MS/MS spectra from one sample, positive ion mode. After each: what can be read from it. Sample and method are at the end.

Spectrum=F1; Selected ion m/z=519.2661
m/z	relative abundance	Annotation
519.268	999	C23H45NaO9P+ (precursor)
430.178	925
195.003	701
325.274	465	C20H37O3+
176.992	388
388.130	325
431.181	324
239.107	155	C16H15O2+
105.032	126
415.154	123
326.276	114
479.190	100
211.112	97	C15H15O+
373.107	94
Composition C23H45NaO9P+; not identified further. (p = 0.99). Retention 661 s.

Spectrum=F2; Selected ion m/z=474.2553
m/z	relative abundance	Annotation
311.259	999	C19H35O3+
120.964	700
164.008	591
431.215	545	C19H37NaO7P+
474.257	432	C21H42NNaO7P+ (precursor)
195.004	235
312.260	217
298.248	148
349.801	131
283.115	115
197.127	109
123.115	104
369.109	91
432.219	91
Likely the lipid LPE 16:1 (C21H42NO7P, [M+Na]+). (p = 0.75). Retention 582 s.

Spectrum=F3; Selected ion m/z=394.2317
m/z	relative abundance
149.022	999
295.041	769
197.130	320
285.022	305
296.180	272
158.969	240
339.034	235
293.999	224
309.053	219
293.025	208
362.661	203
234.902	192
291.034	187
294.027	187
Ion formula probably C18H37NO6P+. Another ion of the same compound would help confirm this. Much of the strong signal is not assigned to this ion. Retention 533 s.

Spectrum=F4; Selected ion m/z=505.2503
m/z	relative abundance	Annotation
505.254	999	C22H43NaO9P+ (precursor)
195.003	671
213.091	667	C14H13O2+
255.138	510	C17H19O2+
176.992	434
311.258	401
413.205	199
312.261	110
269.041	94
196.006	78
487.239	73	C22H41NaO8P+
351.249	52
115.036	44
167.086	37	C13H11+
Likely the lipid LPG 16:1 (C22H43O9P, [M+Na]+). (p = 0.88). Retention 631 s.

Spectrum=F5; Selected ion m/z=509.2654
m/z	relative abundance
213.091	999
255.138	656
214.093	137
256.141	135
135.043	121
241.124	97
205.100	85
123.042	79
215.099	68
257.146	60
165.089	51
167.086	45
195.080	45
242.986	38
The ion at 255.138 would be the monomer if this is a proton-bound dimer. Candidate ion formulas, none certain: C26H41N2O6S+, score 0.10. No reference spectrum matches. Retention 592 s.

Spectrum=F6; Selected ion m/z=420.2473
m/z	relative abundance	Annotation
149.023	999	C8H5O3+
150.026	144
119.085	131	C9H11+
111.115	120	C8H15+
371.120	115
271.222	112	C16H31O3+
277.148	110
395.690	102
308.079	97
105.035	92
263.011	92
290.166	92
293.899	92
131.910	89
Tentatively the lipid LPE 15:1 (C20H40NO7P, [M+H-H2O]+). Another ion of the same compound would help confirm this. (p = 0.56). Retention 557 s.

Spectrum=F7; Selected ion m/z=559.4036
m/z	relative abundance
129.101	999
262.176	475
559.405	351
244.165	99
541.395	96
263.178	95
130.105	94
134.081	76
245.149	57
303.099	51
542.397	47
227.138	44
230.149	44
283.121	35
Candidate ion formulas, none certain: C28H55N4O7+, score 0.18; C33H55N2O5+, score 0.13. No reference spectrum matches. Retention 488 s.

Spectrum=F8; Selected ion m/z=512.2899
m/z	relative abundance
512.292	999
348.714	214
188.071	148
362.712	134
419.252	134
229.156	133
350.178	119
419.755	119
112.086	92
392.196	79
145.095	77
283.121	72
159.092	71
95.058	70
Small ions: 145.095 C6H13N2O2+. Formula: undetermined. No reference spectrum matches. Retention 468 s.

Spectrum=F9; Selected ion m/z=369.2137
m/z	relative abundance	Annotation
352.192	999	C22H26NO3+
261.136	473
268.097	459	C16H14NO3+
246.112	431	C14H16NO3+
286.146	306
160.050	284
181.065	274	C13H9O+
283.121	272
353.193	244
194.083	240
197.946	215
309.134	199
129.053	195	C6H9O3+
227.069	189	C14H11O3+
Ion formula probably C22H29N2O3+. (p = 0.68). Retention 470 s.
Ranked candidates for C22H25NO3 [M+NH4]+: 26% Tamibarotene, CC1(C)CCC(C)(C)c2cc(NC(=O)c3ccc(C(=O)O)cc3)ccc21; 74% something else

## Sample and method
Organism: Photorhabdus or Xenorhabdus
MS platform: impact
Preparation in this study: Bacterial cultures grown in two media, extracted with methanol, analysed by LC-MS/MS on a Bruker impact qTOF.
Extract: methanol
Method: Bruker impact qTOF LC-MS/MS
Material: bacterial culture extract
Title: PhotoXeno Thai screen
Tags: Thailand, Bacteria, Xenorhabdus, Photorhabdus
Accession: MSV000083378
